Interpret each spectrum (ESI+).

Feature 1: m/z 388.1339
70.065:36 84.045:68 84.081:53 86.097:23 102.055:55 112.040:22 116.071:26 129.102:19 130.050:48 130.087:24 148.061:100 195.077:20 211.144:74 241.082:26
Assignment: Tentative composition C15H22N3O9+. Retention 0.4 min.
Possible structures for C15H21N3O9 [M+H]+ (probability): 11% O=C(O)CCC(NC(=O)C(CCC(=O)O)NC(=O)C1CCC(=O)N1)C(=O)O (in silico); 89% other
Assigned peaks: m/z 70.065 C4H8N+; m/z 84.045 C4H6NO+; m/z 84.081 C5H10N+; m/z 86.097 C5H12N+; m/z 102.055 C4H8NO2+; m/z 112.040 C5H6NO2+; m/z 116.071 C5H10NO2+; m/z 129.102 C6H13N2O+; m/z 130.050 C5H8NO3+; m/z 130.087 C6H12NO2+; m/z 148.061 C5H10NO4+; m/z 195.077 C9H11N2O3+ loss of C6H11NO6; m/z 211.144 C11H19N2O2+ loss of C4H3NO7; m/z 241.082 C10H13N2O5+ loss of C5H9NO4

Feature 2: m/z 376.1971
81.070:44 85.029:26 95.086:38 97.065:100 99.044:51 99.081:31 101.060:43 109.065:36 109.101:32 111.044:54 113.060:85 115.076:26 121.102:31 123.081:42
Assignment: C17H30NO8+; most likely C17H26O8 as [M+NH4]+. No structure assigned. Retention 4.4 min.
Assigned peaks: m/z 81.070 C6H9+; m/z 85.029 C4H5O2+; m/z 95.086 C7H11+; m/z 97.065 C6H9O+; m/z 99.044 C5H7O2+; m/z 99.081 C6H11O+; m/z 101.060 C5H9O2+; m/z 109.065 C7H9O+; m/z 109.101 C8H13+; m/z 111.044 C6H7O2+; m/z 113.060 C6H9O2+; m/z 115.076 C6H11O2+; m/z 121.102 C9H13+

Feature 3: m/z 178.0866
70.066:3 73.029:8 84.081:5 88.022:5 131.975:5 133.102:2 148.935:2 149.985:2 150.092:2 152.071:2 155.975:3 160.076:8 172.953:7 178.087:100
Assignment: C10H12NO2+; most likely C10H11NO2 as [M+H]+. No structure assigned. Retention 0.5 min.

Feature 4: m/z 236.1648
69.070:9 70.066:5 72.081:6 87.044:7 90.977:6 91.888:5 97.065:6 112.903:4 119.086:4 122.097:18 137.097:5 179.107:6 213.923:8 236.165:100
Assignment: C14H22NO2+; most likely C14H21NO2 as [M+H]+. No structure assigned. Retention 2.0 min.
Possible structures for C14H21NO2 [M+H]+ (probability): 18% Amyleine, CCC(C)(CN(C)C)OC(=O)c1ccccc1; 82% other
Assigned peaks: m/z 69.070 C5H9+ loss of C9H13NO2; m/z 70.066 C4H8N+ loss of C10H14O2; m/z 72.081 C4H10N+ loss of C10H12O2; m/z 87.044 C4H7O2+ loss of C10H15N; m/z 97.065 C6H9O+ loss of C8H13NO; m/z 119.086 C9H11+ loss of C5H11NO2; m/z 122.097 C8H12N+ loss of C6H10O2; m/z 137.097 C9H13O+ loss of C5H9NO; m/z 179.107 C11H15O2+ loss of C3H7N; m/z 236.165 precursor

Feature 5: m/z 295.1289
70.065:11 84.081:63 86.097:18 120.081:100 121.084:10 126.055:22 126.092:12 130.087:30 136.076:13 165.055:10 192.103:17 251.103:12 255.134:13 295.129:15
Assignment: C14H19N2O5+; most likely C14H18N2O5 as [M+H]+. No structure assigned. Retention 0.6 min.
Assigned peaks: m/z 70.065 C4H8N+; m/z 84.081 C5H10N+; m/z 86.097 C5H12N+; m/z 120.081 C8H10N+ loss of C6H9NO5; m/z 126.055 C6H8NO2+ loss of C8H11NO3; m/z 126.092 C7H12NO+ loss of C7H7NO4; m/z 130.087 C6H12NO2+ loss of C8H7NO3; m/z 136.076 C8H10NO+ loss of C6H9NO4; m/z 165.055 C9H9O3+ loss of C5H10N2O2; m/z 192.103 C11H14NO2+ loss of C3H5NO3; m/z 251.103 C12H15N2O4+ loss of C2H4O; m/z 295.129 precursor

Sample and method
Source: Mus musculus
MS platform: Q Exactive
Sample: treatment: mono-colonized with Prevotella buccae; material: feces
Dataset: Mono-Colonized GF Reporter Mice
Keywords: Germ-free, Mouse
Repository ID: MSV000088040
